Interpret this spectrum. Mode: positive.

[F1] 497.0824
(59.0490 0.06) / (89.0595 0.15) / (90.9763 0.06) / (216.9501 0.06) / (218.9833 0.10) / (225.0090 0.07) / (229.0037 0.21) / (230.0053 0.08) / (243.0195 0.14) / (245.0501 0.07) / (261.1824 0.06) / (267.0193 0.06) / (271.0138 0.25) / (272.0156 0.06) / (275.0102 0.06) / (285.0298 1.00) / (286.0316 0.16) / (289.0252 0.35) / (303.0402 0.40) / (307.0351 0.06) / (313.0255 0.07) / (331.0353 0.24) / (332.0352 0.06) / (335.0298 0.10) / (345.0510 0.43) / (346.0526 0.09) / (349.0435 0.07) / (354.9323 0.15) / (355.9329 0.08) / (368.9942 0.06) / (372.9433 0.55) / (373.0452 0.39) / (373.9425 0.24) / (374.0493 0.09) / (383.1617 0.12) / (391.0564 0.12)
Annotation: Small ions: 89.0595 C4H9O2+, 59.0490 C3H7O+. tR 6.0 min.

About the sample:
Species: Archangium primigenium
Acquired on: Orbitrap Fusion
Sample: method: Orbitrap Fusion
Study: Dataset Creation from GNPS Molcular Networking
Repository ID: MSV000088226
